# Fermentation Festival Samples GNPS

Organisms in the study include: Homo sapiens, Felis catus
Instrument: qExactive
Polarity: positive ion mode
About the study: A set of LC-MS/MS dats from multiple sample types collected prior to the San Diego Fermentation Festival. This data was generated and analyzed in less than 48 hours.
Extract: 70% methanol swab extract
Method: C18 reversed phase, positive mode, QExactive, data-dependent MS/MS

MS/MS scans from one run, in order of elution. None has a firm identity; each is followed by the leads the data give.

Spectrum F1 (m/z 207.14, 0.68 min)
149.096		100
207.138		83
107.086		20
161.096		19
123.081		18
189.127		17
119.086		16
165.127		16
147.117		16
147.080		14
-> Fragments with one fitting formula: 123.081 C8H11O+, 119.086 C9H11+, 107.086 C8H11+.

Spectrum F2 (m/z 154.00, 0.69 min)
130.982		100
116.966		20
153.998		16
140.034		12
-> Likely inorganic or metal-containing ion. (p = 0.80)

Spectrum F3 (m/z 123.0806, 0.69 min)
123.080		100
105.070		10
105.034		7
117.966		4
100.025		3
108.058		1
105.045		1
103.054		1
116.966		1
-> Fragments with one fitting formula: 105.070 C8H9+.

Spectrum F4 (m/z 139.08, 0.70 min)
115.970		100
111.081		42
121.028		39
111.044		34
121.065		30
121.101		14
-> No confident match or formula.

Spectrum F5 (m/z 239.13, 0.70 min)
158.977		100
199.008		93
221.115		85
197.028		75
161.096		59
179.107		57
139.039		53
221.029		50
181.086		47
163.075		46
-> No confident match or formula.

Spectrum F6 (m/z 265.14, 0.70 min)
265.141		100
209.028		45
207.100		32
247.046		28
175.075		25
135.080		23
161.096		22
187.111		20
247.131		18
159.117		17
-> No annotation.

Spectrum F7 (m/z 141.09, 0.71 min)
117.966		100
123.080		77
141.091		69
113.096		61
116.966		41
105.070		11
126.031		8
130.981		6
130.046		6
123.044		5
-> Fragments with one fitting formula: 123.080 C8H11O+, 113.096 C7H13O+.

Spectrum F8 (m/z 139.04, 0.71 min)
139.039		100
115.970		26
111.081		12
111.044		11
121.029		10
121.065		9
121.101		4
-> Fragments with one fitting formula: 111.044 C6H7O2+.

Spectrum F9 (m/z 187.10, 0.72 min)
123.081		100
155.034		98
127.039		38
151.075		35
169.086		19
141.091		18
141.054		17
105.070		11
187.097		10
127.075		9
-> Unknown.

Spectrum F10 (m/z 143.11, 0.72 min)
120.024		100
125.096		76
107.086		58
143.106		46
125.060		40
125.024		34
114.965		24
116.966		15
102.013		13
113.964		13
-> No annotation.

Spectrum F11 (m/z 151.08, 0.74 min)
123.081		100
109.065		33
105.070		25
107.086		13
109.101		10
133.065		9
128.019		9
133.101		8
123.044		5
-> No annotation.

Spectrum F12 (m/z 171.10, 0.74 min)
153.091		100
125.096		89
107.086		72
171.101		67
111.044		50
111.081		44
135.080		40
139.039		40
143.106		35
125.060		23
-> Fragments with one fitting formula: 143.106 C8H15O2+, 125.096 C8H13O+, 125.060 C7H9O2+, 111.081 C7H11O+, 111.044 C6H7O2+, 107.086 C8H11+.

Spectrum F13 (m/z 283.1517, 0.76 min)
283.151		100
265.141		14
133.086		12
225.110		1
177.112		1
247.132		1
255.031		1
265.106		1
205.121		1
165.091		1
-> No annotation.

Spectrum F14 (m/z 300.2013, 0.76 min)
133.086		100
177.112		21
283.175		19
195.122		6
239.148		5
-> Unknown.

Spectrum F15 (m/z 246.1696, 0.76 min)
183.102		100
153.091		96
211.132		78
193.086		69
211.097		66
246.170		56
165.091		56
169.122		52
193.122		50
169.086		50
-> Fragments with one fitting formula: 169.122 C10H17O2+.

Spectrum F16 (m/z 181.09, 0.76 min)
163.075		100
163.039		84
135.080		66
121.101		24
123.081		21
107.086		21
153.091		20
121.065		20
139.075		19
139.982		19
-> No annotation.

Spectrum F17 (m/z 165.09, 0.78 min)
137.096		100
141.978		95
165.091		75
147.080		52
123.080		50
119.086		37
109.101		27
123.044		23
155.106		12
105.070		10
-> Fragments with one fitting formula: 137.096 C9H13O+, 123.080 C8H11O+, 123.044 C7H7O2+, 119.086 C9H11+, 109.101 C8H13+, 105.070 C8H9+.

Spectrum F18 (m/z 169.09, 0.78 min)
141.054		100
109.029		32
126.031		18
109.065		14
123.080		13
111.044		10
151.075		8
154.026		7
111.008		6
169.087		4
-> No confident match or formula.

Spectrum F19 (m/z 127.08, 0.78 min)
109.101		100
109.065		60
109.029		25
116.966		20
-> No annotation.

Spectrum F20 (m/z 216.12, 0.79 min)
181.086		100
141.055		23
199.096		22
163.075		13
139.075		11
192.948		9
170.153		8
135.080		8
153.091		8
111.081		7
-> No annotation.

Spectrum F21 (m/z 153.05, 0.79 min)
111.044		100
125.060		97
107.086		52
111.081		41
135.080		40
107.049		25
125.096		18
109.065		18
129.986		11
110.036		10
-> Unassigned.

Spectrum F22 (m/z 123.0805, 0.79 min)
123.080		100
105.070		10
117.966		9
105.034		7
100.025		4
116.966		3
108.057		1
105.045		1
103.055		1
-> Fragments with one fitting formula: 105.070 C8H9+.

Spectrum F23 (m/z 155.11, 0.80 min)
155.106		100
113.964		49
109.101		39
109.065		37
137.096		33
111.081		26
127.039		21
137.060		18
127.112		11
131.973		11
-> No annotation.

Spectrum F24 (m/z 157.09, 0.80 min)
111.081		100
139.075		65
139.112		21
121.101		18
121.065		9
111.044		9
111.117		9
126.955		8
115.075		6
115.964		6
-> Unknown.

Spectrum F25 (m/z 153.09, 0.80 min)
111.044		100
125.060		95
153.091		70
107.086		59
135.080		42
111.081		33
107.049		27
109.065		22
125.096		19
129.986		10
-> Fragments with one fitting formula: 135.080 C9H11O+, 125.096 C8H13O+, 125.060 C7H9O2+, 111.081 C7H11O+, 111.044 C6H7O2+, 109.065 C7H9O+, 107.086 C8H11+, 107.049 C7H7O+.

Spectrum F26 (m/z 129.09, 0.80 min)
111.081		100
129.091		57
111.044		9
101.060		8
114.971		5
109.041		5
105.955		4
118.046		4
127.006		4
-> Fragments with one fitting formula: 111.081 C7H11O+, 101.060 C5H9O2+.

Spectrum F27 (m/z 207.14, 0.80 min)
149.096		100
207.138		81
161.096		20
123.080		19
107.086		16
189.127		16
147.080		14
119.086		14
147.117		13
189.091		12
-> Fragments with one fitting formula: 123.080 C8H11O+, 107.086 C8H11+.

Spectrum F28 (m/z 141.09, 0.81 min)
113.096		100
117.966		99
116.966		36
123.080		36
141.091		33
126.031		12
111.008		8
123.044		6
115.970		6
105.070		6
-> Fragments with one fitting formula: 123.080 C8H11O+, 113.096 C7H13O+.

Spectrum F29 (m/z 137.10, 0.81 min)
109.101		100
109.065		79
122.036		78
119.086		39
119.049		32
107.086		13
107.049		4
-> Unassigned.

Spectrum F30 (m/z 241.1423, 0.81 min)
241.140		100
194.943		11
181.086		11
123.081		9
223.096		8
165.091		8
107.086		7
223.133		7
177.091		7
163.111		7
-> Fragments with one fitting formula: 123.081 C8H11O+, 107.086 C8H11+.

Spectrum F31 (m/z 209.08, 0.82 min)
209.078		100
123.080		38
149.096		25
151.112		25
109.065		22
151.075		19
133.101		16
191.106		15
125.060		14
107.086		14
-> Fragments with one fitting formula: 149.096 C10H13O+, 125.060 C7H9O2+, 123.080 C8H11O+, 109.065 C7H9O+, 107.086 C8H11+.

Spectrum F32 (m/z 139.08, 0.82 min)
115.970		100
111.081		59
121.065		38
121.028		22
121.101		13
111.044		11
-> Unknown.

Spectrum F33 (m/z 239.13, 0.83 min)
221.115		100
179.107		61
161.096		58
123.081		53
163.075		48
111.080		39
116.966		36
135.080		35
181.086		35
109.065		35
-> Fragments with one fitting formula: 109.065 C7H9O+.

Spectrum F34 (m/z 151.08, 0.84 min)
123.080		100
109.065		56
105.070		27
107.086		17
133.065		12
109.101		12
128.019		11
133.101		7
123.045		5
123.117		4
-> No confident match or formula.
